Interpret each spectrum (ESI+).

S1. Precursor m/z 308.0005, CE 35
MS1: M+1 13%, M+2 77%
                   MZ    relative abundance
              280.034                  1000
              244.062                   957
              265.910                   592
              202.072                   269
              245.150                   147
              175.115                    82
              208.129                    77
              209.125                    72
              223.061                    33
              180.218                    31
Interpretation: Likely inorganic or metal-containing ion. A better scan would help confirm this. RT = 3.1 min

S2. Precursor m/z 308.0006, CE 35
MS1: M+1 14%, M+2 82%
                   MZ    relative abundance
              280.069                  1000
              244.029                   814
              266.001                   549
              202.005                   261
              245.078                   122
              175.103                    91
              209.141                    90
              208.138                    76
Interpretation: Likely inorganic or metal-containing ion. A better scan would help confirm this. RT = 3.2 min

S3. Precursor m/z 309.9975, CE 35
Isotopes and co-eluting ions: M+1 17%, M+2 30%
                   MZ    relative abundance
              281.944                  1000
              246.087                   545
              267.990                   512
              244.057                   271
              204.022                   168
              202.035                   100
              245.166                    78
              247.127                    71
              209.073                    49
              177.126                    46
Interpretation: Likely inorganic or metal-containing ion. A better scan would help confirm this. RT = 3.2 min

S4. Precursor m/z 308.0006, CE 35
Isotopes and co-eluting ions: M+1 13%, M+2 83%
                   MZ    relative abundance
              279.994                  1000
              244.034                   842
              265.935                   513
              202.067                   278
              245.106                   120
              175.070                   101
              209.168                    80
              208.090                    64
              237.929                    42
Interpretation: Likely inorganic or metal-containing ion. A better scan would help confirm this. RT = 3.2 min

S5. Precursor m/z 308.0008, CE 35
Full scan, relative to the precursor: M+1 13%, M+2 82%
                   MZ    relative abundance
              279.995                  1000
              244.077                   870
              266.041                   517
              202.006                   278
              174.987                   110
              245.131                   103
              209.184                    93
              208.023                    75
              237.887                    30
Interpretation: Likely inorganic or metal-containing ion. A better scan would help confirm this. RT = 3.3 min

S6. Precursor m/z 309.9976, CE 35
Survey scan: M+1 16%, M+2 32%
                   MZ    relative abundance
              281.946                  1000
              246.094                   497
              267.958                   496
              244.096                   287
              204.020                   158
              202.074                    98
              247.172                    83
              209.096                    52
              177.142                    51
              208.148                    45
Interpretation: Likely inorganic or metal-containing ion. A better scan would help confirm this. RT = 3.3 min

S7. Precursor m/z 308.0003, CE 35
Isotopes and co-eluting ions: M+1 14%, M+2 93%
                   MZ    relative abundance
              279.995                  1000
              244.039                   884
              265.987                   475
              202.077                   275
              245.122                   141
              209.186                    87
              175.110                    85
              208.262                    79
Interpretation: Likely metal adduct ion. RT = 3.3 min

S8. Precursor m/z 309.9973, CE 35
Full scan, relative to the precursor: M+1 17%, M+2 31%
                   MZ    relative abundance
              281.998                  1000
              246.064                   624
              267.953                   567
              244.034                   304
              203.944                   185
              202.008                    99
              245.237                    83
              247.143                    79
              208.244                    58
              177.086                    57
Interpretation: Likely inorganic or metal-containing ion. A better scan would help confirm this. RT = 3.3 min

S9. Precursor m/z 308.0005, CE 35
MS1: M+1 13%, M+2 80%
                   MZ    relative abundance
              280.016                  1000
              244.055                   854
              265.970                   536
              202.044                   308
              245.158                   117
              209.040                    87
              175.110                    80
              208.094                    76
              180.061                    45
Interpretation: Likely inorganic or metal-containing ion. A better scan would help confirm this. RT = 3.3 min

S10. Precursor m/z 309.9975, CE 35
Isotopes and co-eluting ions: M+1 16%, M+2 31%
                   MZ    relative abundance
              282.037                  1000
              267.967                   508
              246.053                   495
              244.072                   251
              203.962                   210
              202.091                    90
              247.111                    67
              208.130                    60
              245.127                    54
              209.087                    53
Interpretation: Likely inorganic or metal-containing ion. A better scan would help confirm this. RT = 3.3 min

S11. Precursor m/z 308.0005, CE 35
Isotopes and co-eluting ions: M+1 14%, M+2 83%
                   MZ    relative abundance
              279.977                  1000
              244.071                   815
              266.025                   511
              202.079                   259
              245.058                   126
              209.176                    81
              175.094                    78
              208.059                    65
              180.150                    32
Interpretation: Likely inorganic or metal-containing ion. A better scan would help confirm this. RT = 3.3 min

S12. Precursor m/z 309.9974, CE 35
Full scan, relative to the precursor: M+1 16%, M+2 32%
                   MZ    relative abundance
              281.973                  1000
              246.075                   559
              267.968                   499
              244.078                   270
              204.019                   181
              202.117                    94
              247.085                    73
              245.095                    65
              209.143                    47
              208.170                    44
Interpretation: Likely inorganic or metal-containing ion. A better scan would help confirm this. RT = 3.3 min

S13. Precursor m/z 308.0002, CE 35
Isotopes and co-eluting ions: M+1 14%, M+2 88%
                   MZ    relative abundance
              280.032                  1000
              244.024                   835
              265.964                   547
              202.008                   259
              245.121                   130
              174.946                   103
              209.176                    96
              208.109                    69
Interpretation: Likely inorganic or metal-containing ion. A better scan would help confirm this. RT = 3.4 min

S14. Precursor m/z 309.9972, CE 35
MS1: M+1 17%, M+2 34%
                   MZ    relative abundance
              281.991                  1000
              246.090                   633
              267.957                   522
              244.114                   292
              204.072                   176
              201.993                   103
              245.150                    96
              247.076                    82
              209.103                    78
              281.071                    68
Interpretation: Likely inorganic or metal-containing ion. A better scan would help confirm this. RT = 3.4 min

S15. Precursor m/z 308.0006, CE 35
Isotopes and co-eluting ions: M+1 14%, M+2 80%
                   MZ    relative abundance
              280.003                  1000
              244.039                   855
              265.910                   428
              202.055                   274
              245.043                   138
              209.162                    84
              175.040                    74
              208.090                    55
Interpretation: Likely inorganic or metal-containing ion. A better scan would help confirm this. RT = 3.4 min

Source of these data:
Source given for the study: Brassica oleracea var. capitata
Acquired on: LTQ-FT (Thermo Fisher Scientific)
This injection: tissue: leaf; cultivar: Kinkei201gou; organism: Brassica oleracea var. capitata
Dataset: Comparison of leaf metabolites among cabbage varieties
